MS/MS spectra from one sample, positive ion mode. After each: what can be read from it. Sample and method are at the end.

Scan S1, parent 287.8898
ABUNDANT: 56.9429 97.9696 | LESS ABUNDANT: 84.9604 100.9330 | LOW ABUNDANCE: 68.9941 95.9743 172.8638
Reads as inorganic or metal-containing ion. Estimated probability 0.80.

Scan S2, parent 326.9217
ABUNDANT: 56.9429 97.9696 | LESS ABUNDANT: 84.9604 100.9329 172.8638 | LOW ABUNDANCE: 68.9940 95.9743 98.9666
Reads as inorganic or metal-containing ion. Estimated probability 0.65.

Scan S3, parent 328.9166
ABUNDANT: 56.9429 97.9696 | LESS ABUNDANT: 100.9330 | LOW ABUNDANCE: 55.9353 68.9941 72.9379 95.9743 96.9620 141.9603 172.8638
Reads as inorganic or metal-containing ion. Estimated probability 0.80.

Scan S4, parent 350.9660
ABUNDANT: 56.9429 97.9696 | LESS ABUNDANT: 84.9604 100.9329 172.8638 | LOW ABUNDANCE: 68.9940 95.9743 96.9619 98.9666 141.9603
Reads as inorganic or metal-containing ion. Estimated probability 0.65.

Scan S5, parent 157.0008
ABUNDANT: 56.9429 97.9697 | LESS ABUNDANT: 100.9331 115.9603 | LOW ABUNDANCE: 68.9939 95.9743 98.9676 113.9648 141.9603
Reads as inorganic or metal-containing ion. Estimated probability 0.65.

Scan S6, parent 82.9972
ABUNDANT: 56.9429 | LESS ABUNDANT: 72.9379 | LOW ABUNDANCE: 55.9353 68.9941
Reads as inorganic or metal-containing ion. Estimated probability 0.65.

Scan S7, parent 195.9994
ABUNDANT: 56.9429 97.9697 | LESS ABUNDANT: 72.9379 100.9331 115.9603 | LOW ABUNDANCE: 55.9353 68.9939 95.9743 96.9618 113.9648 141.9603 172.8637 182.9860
Reads as inorganic or metal-containing ion. Estimated probability 0.65.

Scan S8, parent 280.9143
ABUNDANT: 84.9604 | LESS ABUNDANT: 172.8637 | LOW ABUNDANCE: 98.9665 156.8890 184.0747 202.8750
Reads as inorganic or metal-containing ion. Estimated probability 0.65.

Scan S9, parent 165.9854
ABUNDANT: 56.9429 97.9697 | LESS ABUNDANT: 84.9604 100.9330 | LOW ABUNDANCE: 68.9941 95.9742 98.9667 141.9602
Reads as inorganic or metal-containing ion. Estimated probability 0.65.

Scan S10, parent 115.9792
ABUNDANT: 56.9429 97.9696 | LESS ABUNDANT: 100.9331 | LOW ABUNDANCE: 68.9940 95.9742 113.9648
Reads as inorganic or metal-containing ion. Estimated probability 0.65.

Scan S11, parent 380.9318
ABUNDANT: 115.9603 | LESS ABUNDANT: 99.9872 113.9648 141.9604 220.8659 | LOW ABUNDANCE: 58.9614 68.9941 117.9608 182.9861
Reads as inorganic or metal-containing ion. Estimated probability 0.65.

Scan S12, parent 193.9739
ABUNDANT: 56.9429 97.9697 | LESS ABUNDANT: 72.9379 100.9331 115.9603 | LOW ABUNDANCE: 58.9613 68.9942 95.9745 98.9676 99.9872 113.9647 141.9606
Reads as inorganic or metal-containing ion. Estimated probability 0.65.

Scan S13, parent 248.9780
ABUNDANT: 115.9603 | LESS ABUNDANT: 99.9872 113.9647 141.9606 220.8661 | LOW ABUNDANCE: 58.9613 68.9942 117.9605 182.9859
Reads as inorganic or metal-containing ion. Estimated probability 0.65.

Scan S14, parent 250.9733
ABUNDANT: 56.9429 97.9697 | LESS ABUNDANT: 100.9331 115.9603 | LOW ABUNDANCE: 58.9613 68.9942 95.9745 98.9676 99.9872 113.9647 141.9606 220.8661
Reads as inorganic or metal-containing ion. Estimated probability 0.65.

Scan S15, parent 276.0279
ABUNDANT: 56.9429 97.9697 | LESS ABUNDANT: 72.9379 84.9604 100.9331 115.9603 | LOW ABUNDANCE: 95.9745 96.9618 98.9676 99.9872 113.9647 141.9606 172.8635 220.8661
Reads as inorganic or metal-containing ion. Estimated probability 0.65.
